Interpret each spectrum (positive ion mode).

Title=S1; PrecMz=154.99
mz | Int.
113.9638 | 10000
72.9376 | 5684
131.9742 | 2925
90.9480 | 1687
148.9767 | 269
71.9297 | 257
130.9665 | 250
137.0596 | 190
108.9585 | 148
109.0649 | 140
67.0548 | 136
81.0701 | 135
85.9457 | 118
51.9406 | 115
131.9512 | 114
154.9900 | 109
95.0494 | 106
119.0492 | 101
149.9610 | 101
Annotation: Likely inorganic or metal-containing ion. Retention 168 s.

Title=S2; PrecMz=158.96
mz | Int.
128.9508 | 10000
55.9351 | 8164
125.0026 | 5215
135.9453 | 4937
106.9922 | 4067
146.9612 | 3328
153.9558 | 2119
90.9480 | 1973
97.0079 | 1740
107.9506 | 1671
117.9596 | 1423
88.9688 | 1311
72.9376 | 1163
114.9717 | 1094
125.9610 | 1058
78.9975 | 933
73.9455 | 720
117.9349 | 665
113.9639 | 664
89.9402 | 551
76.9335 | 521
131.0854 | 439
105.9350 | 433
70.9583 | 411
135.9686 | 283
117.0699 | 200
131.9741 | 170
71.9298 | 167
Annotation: Likely inorganic or metal-containing ion. Retention 168 s.

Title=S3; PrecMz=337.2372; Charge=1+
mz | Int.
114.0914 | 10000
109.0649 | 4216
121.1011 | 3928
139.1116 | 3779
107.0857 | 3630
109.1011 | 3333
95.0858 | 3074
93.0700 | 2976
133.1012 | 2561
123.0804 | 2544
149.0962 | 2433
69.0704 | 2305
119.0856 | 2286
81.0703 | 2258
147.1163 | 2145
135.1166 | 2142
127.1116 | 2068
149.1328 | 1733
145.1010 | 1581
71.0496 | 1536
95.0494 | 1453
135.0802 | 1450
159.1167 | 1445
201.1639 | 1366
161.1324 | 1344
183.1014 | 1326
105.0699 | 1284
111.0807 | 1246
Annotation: Fragments with one fitting formula: 161.1324 C12H17+, 159.1167 C12H15+, 149.1328 C11H17+, 145.1010 C11H13+, 119.0856 C9H11+, 111.0807 C7H11O+, 109.1011 C8H13+, 107.0857 C8H11+, 105.0699 C8H9+, 95.0858 C7H11+, 95.0494 C6H7O+, 93.0700 C7H9+, 81.0703 C6H9+, 71.0496 C4H7O+, 69.0704 C5H9+. Formula: undetermined. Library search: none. Retention 171 s.

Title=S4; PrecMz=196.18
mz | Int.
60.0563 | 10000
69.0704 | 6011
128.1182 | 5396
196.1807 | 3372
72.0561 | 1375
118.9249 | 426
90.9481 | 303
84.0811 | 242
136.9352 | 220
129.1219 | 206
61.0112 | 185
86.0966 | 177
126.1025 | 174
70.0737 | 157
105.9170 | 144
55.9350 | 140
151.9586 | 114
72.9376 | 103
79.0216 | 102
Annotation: Fragments with one fitting formula: 128.1182 C6H14N3+, 69.0704 C5H9+. Formula: undetermined. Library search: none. Retention 172 s.

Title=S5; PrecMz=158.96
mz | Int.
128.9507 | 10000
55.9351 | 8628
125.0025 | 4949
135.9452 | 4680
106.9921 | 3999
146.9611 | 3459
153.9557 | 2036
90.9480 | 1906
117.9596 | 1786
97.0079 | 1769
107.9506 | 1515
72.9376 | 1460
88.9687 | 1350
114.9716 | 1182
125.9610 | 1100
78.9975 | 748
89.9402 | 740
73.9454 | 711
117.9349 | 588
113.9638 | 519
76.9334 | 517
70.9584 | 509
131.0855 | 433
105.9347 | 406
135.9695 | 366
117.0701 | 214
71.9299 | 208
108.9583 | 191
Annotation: Likely inorganic or metal-containing ion. Retention 172 s.

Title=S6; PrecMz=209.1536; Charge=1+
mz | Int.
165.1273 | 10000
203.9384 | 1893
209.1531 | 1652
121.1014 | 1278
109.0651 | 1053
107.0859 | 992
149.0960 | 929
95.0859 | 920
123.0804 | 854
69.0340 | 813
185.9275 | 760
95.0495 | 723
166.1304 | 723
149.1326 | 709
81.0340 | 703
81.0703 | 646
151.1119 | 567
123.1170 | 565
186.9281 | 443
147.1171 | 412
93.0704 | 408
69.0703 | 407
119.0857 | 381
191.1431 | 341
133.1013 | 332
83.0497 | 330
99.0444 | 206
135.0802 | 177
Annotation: Fragments with one fitting formula: 149.1326 C11H17+, 109.0651 C7H9O+, 107.0859 C8H11+, 95.0859 C7H11+, 95.0495 C6H7O+, 81.0703 C6H9+, 81.0340 C5H5O+, 69.0340 C4H5O+. Formula: undetermined. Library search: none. Retention 173 s.

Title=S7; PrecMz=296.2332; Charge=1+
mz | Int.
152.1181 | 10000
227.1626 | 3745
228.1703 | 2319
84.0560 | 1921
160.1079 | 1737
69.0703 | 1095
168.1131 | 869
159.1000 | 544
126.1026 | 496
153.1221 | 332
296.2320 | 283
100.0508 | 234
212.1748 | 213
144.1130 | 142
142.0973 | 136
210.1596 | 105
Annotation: Fragments with one fitting formula: 168.1131 C8H14N3O+, 160.1079 C6H14N3O2+, 152.1181 C8H14N3+, 69.0703 C5H9+. Formula: undetermined. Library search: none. Retention 173 s.

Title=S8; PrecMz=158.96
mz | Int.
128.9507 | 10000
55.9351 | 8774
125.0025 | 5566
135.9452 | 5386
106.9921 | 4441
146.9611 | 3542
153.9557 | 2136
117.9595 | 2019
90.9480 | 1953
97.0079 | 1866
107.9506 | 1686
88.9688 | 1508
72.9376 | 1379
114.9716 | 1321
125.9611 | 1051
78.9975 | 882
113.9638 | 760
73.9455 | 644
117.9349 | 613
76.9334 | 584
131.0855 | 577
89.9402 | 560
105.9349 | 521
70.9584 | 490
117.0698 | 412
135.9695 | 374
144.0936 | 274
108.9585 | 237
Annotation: Likely inorganic or metal-containing ion. Retention 175 s.

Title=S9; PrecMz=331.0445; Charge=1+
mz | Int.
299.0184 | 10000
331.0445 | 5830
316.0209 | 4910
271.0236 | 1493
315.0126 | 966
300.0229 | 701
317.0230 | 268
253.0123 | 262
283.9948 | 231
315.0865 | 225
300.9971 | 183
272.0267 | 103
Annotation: Formula: undetermined. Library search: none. Retention 176 s.

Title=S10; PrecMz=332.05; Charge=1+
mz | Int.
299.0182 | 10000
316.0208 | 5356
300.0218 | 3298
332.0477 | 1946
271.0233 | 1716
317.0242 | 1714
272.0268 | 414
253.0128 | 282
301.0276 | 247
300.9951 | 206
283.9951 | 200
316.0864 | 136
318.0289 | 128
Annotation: Best ion formula, uncertain: C16H11O8+. The selected precursor is its M+1 isotope peak. Retention 176 s.

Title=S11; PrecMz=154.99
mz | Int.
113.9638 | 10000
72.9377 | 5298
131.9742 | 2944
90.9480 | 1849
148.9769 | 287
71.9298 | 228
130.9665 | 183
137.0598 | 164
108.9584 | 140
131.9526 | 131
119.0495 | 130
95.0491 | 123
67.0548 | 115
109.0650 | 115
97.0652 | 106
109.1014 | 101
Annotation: Likely inorganic or metal-containing ion. Retention 178 s.

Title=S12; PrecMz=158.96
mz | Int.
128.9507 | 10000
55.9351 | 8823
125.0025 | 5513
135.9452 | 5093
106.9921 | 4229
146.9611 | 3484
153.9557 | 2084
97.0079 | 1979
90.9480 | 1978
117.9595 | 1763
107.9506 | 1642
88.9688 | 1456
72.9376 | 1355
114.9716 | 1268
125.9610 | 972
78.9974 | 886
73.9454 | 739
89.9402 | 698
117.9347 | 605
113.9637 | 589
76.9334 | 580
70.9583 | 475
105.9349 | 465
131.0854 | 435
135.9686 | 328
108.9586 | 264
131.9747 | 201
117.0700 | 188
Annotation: Likely inorganic or metal-containing ion. Retention 179 s.

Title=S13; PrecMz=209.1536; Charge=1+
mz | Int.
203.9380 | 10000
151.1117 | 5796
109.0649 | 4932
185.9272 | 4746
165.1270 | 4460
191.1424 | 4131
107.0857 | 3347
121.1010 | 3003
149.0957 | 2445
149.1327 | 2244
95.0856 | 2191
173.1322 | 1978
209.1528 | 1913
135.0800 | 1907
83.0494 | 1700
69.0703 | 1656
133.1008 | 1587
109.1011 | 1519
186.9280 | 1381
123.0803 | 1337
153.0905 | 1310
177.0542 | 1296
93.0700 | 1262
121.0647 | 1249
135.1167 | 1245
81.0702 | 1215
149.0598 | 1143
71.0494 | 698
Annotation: Fragments with one fitting formula: 149.1327 C11H17+, 109.1011 C8H13+, 107.0857 C8H11+, 95.0856 C7H11+, 93.0700 C7H9+, 83.0494 C5H7O+, 81.0702 C6H9+, 71.0494 C4H7O+, 69.0703 C5H9+. Formula: undetermined. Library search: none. Retention 179 s.

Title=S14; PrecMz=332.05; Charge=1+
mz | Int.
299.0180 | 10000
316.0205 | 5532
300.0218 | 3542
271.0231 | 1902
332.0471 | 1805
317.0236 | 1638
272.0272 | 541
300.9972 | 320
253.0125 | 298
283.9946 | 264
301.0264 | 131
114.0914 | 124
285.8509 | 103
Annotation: Best ion formula, uncertain: C16H11O8+. The selected precursor is its M+1 isotope peak. Retention 180 s.

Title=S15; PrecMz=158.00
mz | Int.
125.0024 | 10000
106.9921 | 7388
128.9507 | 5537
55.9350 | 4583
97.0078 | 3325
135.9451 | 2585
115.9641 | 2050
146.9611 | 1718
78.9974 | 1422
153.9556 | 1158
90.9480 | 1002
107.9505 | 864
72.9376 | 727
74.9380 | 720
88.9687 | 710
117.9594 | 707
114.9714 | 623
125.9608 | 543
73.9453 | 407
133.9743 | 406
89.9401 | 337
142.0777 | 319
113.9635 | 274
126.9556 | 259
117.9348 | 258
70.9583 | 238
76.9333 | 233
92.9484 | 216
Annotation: Likely inorganic or metal-containing ion. Retention 180 s.

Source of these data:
Organism: Euphorbiaceae
Acquired on: Q-Exactive Plus
Study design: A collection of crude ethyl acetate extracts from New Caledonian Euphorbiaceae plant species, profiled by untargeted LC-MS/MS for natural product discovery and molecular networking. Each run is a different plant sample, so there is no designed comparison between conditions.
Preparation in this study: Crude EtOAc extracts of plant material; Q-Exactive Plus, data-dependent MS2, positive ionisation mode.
Method: Q-Exactive Plus, ddMS2, positive mode
Extract: ethyl acetate
Material: plant crude extract
Setting: New Caledonia
Study: New Caledonian Euphorbiaceae part1
Keywords: euphorbiaceae, new-caledonia
